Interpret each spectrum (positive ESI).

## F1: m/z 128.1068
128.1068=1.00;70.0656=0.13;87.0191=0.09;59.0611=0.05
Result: Ion formula C7H14NO+; adduct and structure open. It comes off at 11.7 min.

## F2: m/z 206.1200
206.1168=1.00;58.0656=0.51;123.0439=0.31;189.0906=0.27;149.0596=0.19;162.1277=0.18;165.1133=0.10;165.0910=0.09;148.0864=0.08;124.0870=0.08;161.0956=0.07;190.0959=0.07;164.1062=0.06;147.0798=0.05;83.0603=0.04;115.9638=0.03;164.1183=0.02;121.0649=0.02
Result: Low-mass fragments fit 58.0656 C3H8N+. It comes off at 11.8 min.

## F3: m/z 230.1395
230.1404=1.00 (precursor);148.0868=0.24 (C8H10N3+ (loss of C4H6N2));189.1131=0.08 (C10H13N4+ (loss of C2H3N));95.0923=0.03
Result: Best ion formula, uncertain: C12H16N5+. It comes off at 11.8 min.

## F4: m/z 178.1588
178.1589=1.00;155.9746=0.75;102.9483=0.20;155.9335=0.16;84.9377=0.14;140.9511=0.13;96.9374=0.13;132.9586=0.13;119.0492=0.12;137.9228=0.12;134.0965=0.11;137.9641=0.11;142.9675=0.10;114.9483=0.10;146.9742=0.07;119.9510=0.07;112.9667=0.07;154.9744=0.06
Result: Likely inorganic or metal-containing ion. It comes off at 11.8 min.

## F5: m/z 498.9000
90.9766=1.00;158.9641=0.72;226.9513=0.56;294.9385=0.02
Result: Probably not a sample metabolite as such: salt cluster ion, C7H3O10F6Na6+. It comes off at 11.8 min.

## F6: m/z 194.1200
194.1165=1.00 (precursor);135.0439=0.72 (C8H7O2+ (loss of C3H9N));58.0655=0.20 (C3H8N+);135.0914=0.14;93.0701=0.09 (C7H9+);152.0825=0.04;152.1441=0.03;152.1186=0.03;135.1170=0.03 (C10H15+ (loss of CHNO2));148.9778=0.03;136.0872=0.03;176.0812=0.03;111.0919=0.03;107.0489=0.02;60.0449=0.02;136.0478=0.02;130.9671=0.02;153.1030=0.02
Result: Best ion formula, uncertain: C11H16NO2+. It comes off at 11.8 min.

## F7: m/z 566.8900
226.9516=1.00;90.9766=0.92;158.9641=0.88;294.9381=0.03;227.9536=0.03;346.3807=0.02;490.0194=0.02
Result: Likely inorganic or metal-containing ion. It comes off at 11.8 min.

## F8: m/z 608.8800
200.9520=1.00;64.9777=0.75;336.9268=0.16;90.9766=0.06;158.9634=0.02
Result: Likely inorganic or metal-containing ion. It comes off at 11.8 min.

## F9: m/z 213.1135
213.1135=1.00 (precursor);91.0540=0.14 (C7H7+);145.0432=0.07;195.1310=0.02;129.0480=0.02;207.7659=0.02
Result: Likely formula C12H12N4 ([M+H]+, ion C12H13N4+). A better scan would help confirm this. It comes off at 11.8 min.

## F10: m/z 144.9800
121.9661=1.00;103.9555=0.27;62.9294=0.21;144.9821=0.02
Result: Likely inorganic or metal-containing ion. A better scan would help confirm this. It comes off at 11.8 min.

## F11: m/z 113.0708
113.0709=1.00 (precursor);69.0450=0.45 (C3H5N2+ (loss of C2H4O));83.0605=0.13 (C4H7N2+ (loss of CH2O));59.0608=0.12 (C2H7N2+ (loss of C3H2O));72.9374=0.11;72.0811=0.03;70.0653=0.03 (C4H8N+ (loss of HNCO));90.9478=0.02;96.0808=0.02;102.1396=0.02
Result: Likely formula C5H8N2O ([M+H]+, ion C5H9N2O+). It comes off at 11.8 min.
Chance of each structure for C5H8N2O [M+H]+: OCCn1ccnc1, p=0.17 | none of these, p=0.83

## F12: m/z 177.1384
177.1380=1.00 (precursor);134.0963=0.92 (C9H12N+ (loss of C2H5N));136.0871=0.05;139.8806=0.04;136.1114=0.04 (C9H14N+ (loss of C2H3N));119.0492=0.04;160.1118=0.03;135.1005=0.03;66.8959=0.03;93.1160=0.03;65.9262=0.03
Result: Likely formula C11H16N2 ([M+H]+, ion C11H17N2+). It comes off at 11.7 min.
Chance of each structure for C11H16N2 [M+H]+: 1-(3-Methylphenyl)piperazine, Cc1cccc(N2CCNCC2)c1, p=0.20 | 1-(4-methylphenyl)piperazine, Cc1ccc(N2CCNCC2)cc1, p=0.05 | Ortho-Methylphenylpiperazine, Cc1ccccc1N1CCNCC1, p=0.03 | 1-methyl-3-phenylpiperazine, CN1CCNC(c2ccccc2)C1, p=0.03 | none of these, p=0.69

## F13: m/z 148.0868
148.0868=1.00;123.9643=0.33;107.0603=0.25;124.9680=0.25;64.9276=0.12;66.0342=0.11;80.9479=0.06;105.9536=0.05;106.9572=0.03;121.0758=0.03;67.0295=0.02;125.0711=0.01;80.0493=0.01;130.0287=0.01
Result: Best ion formula, uncertain: C8H10N3+. It comes off at 11.8 min.

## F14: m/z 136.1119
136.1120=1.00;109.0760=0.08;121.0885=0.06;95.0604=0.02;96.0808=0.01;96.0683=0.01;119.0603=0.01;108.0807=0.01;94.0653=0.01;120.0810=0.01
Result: Ion formula C9H14N+; adduct and structure open. It comes off at 11.8 min.

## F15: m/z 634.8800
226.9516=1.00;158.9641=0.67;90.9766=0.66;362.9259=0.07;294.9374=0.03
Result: Likely inorganic or metal-containing ion. It comes off at 11.8 min.

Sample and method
Sample origin: Rattus
Instrument: Q Exactive
Preparation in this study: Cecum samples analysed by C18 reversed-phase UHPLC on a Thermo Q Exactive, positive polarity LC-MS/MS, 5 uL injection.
Material: cecum
Method: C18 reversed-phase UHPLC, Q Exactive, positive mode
Dataset: SEED - Rat Cecum
